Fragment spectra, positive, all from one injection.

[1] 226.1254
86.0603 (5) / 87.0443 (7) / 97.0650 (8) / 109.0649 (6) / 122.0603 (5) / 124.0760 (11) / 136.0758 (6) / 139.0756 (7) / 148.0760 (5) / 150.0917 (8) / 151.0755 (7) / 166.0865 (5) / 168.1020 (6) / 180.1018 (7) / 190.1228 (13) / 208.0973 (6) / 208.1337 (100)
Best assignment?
Small ions: 150.0917 C9H12NO+, 136.0758 C8H10NO+, 124.0760 C7H10NO+, 122.0603 C7H8NO+, 109.0649 C7H9O+, 97.0650 C6H9O+. No formula scored well. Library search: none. It comes off at 33 s.

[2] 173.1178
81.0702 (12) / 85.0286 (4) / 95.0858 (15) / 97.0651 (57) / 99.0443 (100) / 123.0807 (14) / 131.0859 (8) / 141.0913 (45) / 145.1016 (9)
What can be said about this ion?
C9H17O3+; most likely C9H16O3 as [M+H]+. No structure assigned. (p = 0.86). It comes off at 128 s.
Fragment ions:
81.0702 = C6H9+
85.0286 = C4H5O2+
95.0858 = C7H11+
97.0651 = C6H9O+
99.0443 = C5H7O2+
123.0807 = C8H11O+
141.0913 = C8H13O2+

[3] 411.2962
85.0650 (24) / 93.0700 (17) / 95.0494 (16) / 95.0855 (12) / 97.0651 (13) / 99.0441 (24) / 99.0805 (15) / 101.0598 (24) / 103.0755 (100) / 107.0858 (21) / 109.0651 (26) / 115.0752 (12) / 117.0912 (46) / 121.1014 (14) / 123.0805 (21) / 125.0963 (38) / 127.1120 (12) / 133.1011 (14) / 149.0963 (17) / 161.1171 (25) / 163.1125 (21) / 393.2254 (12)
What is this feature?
Best ion formula, uncertain: C20H43O8+. This ion alone may not settle the call. (p = 0.88). It comes off at 224 s.
Fragment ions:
85.0650 = C5H9O+
93.0700 = C7H9+
95.0494 = C6H7O+
95.0855 = C7H11+
97.0651 = C6H9O+
99.0441 = C5H7O2+
99.0805 = C6H11O+
101.0598 = C5H9O2+
103.0755 = C5H11O2+
107.0858 = C8H11+
109.0651 = C7H9O+
115.0752 = C6H11O2+
117.0912 = C6H13O2+
121.1014 = C9H13+
123.0805 = C8H11O+
125.0963 = C8H13O+
127.1120 = C8H15O+
133.1011 = C10H13+
149.0963 = C10H13O+
161.1171 = C8H17O3+
163.1125 = C11H15O+

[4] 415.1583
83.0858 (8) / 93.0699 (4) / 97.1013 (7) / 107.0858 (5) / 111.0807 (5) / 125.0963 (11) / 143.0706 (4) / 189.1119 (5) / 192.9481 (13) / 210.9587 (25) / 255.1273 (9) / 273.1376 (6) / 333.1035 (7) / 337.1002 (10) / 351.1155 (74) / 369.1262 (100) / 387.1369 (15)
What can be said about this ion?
Small ions: 125.0963 C8H13O+, 111.0807 C7H11O+, 107.0858 C8H11+, 97.1013 C7H13+, 83.0858 C6H11+. No formula scored well. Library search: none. It comes off at 284 s.

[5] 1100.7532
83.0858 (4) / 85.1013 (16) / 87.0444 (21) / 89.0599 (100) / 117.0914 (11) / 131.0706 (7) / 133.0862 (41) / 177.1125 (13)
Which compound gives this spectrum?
Small ions: 133.0862 C6H13O3+, 131.0706 C6H11O3+, 117.0914 C6H13O2+, 89.0599 C4H9O2+, 87.0444 C4H7O2+, 85.1013 C6H13+. Commonly read as 133.0862 (polyethylene glycol unit), 89.0599 (polyethylene glycol unit), though other structures fit. No formula scored well. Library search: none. It comes off at 347 s.

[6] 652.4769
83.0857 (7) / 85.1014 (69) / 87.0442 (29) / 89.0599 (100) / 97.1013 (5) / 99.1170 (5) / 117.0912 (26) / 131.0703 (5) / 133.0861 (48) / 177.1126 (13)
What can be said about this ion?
Small ions: 133.0861 C6H13O3+, 117.0912 C6H13O2+, 99.1170 C7H15+, 89.0599 C4H9O2+, 87.0442 C4H7O2+, 85.1014 C6H13+, 83.0857 C6H11+. Commonly read as 133.0861 (polyethylene glycol unit), 89.0599 (polyethylene glycol unit), though other structures fit. Formula candidates: C37H66NO8+ (100% of fragment height). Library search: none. It comes off at 451 s.

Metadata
Organism listed for the study: Homo sapiens
Instrument: Q Exactive
Study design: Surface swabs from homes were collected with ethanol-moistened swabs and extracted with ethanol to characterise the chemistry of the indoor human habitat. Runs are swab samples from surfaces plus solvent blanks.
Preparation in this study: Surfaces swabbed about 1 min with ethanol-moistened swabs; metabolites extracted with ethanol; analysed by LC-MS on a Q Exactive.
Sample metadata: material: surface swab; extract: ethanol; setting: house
Data set: Homechem LCMS data
Accession: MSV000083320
